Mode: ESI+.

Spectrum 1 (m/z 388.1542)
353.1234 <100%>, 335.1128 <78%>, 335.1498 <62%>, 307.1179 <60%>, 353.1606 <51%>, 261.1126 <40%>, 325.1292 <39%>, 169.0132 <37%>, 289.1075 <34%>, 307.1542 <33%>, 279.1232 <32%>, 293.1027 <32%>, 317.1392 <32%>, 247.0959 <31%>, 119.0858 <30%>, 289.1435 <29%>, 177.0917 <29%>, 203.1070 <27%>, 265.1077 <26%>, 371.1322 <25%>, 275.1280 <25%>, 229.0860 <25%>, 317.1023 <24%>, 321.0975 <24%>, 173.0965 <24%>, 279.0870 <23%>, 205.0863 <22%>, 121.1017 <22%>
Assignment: Small ions: 121.1017 C9H13+, 119.0858 C9H11+. Observed at 3.3 min.

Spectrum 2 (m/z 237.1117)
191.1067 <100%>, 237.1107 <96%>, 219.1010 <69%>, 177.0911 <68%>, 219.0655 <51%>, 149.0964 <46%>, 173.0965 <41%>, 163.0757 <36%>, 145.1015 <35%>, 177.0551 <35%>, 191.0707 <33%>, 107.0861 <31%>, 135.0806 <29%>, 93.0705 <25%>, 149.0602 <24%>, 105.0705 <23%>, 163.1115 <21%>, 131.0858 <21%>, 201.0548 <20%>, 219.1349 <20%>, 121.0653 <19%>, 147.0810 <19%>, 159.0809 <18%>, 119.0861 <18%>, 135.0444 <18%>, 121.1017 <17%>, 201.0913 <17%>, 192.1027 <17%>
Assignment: Losses from the precursor: H2O to 219.1010, CH2O2 to 191.1067, C2H4O2 to 177.0911, CH2O2 + H2O to 173.0965. Small ions: 145.1015 C11H13+, 131.0858 C10H11+, 121.1017 C9H13+, 119.0861 C9H11+, 107.0861 C8H11+, 105.0705 C8H9+, 93.0705 C7H9+. Observed at 3.3 min.

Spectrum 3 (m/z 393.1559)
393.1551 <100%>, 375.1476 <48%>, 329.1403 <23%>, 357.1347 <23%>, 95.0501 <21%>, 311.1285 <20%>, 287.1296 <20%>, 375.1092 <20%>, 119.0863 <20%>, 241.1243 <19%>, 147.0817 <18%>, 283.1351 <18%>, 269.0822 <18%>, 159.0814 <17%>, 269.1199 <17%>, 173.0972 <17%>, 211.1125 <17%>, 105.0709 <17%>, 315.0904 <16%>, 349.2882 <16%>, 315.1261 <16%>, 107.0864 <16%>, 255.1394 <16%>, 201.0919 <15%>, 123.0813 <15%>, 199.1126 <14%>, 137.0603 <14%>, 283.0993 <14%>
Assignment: Ion C20H25O8+, likely [M+H]+ of C20H24O8; structure open. This scan alone may not settle the call. Estimated probability 0.74. Observed at 3.4 min.
Peak assignments: 95.0501: C6H7O+; 105.0709: C8H9+; 107.0864: C8H11+; 119.0863: C9H11+; 123.0813: C8H11O+; 137.0603: C8H9O2+; 147.0817: C10H11O+; 159.0814: C11H11O+; 173.0972: C12H13O+; 199.1126: C14H15O+; 201.0919: C13H13O2+; 211.1125: C15H15O+; 241.1243: C16H17O2+; 255.1394: C17H19O2+; 269.1199: C17H17O3+; 283.0993: C17H15O4+; 283.1351: C18H19O3+; 287.1296: C17H19O4+; 311.1285: C19H19O4+; 329.1403: C19H21O5+; 357.1347: C20H21O6+; 393.1551: C20H25O8+ precursor

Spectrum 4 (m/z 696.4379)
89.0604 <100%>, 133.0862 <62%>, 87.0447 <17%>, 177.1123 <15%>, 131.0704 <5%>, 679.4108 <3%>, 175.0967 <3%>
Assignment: [M+NH4]+ of C30H62O16, probably HO-PEG15-OH, OCCOCCOCCOCCOCCOCCOCCOCCOCCOCCOCCOCCOCCOCCOCCO. Estimated probability 0.89. Observed at 3.4 min.
Ranked candidates for C30H62O16 [M+NH4]+: 89% HO-PEG15-OH, OCCOCCOCCOCCOCCOCCOCCOCCOCCOCCOCCOCCOCCOCCOCCO; 11% other
Peak assignments: 87.0447: C4H7O2+; 89.0604: C4H9O2+; 131.0704: C6H11O3+; 133.0862: C6H13O3+; 177.1123: C8H17O4+

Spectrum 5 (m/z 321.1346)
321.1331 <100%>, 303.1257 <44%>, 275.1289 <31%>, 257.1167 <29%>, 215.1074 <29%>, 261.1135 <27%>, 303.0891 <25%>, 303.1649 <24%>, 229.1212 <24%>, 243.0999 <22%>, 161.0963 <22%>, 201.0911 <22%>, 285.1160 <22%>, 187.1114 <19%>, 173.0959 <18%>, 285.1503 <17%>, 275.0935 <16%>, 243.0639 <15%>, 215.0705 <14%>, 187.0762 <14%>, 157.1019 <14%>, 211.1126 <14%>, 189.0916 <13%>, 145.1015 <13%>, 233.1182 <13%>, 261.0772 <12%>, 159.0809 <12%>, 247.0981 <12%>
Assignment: Ion C17H21O6+, likely [M+H]+ of C17H20O6; structure open. Estimated probability 0.80. Observed at 3.4 min.
Peak assignments: 145.1015: C11H13+; 157.1019: C12H13+; 159.0809: C11H11O+; 161.0963: C11H13O+; 173.0959: C12H13O+; 187.0762: C12H11O2+; 187.1114: C13H15O+; 189.0916: C12H13O2+; 201.0911: C13H13O2+; 211.1126: C15H15O+; 215.0705: C13H11O3+; 215.1074: C14H15O2+; 233.1182: C14H17O3+; 247.0981: C14H15O4+; 261.0772: C14H13O5+; 261.1135: C15H17O4+; 275.0935: C15H15O5+; 275.1289: C16H19O4+; 303.1257: C17H19O5+; 321.1331: C17H21O6+ precursor

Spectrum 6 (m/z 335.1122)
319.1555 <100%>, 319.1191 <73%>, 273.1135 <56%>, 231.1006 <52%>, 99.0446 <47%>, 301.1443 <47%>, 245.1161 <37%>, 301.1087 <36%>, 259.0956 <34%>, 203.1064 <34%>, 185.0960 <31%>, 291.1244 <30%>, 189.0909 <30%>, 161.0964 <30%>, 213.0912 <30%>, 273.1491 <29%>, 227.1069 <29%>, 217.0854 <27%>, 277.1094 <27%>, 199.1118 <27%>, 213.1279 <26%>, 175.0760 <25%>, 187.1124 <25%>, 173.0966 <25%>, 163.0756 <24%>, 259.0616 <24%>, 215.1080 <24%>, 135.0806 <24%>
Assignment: Losses from the precursor: CO2 to 291.1244. Small ions: 99.0446 C5H7O2+. Observed at 3.4 min.

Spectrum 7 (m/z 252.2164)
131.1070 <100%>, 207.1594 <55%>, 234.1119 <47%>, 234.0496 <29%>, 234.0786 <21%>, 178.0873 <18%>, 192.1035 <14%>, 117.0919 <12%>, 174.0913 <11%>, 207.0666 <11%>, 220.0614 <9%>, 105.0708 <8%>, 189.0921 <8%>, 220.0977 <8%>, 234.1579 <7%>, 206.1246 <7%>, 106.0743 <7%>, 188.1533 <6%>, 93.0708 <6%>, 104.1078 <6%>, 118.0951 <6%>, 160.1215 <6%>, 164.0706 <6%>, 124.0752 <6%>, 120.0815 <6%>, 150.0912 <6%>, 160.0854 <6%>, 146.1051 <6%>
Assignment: Ion C12H30NO4+, likely [M+NH4]+ of C12H26O4; structure open. This scan alone may not settle the call. Estimated probability 0.75. Observed at 3.4 min.
Peak assignments: 93.0708: C7H9+; 105.0708: C8H9+; 117.0919: C6H13O2+; 131.1070: C7H15O2+; 207.1594: C10H23O4+

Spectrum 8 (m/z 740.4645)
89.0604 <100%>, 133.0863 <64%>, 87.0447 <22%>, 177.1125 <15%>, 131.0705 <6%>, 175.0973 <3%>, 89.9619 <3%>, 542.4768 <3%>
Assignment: [M+NH4]+ of C32H66O17, probably HO-PEG16-OH, OCCOCCOCCOCCOCCOCCOCCOCCOCCOCCOCCOCCOCCOCCOCCOCCO. Class: Organooxygen compounds. Estimated probability 0.84. Observed at 3.4 min.
Ranked candidates for C32H66O17 [M+NH4]+: 84% HO-PEG16-OH, OCCOCCOCCOCCOCCOCCOCCOCCOCCOCCOCCOCCOCCOCCOCCOCCO; 16% other
Peak assignments: 87.0447: C4H7O2+; 89.0604: C4H9O2+; 131.0705: C6H11O3+; 133.0863: C6H13O3+; 177.1125: C8H17O4+

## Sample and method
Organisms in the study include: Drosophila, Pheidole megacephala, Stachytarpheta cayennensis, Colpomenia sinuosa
Acquired on: Q Exactive
Preparation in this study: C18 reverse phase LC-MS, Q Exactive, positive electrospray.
Sample metadata: method: C18 reverse phase, positive mode, Q Exactive; latitude and longitude as deposited: 21.62 N, 158.02 W; material: seawater dissolved organic matter; extract: methanol (100%)
Dataset: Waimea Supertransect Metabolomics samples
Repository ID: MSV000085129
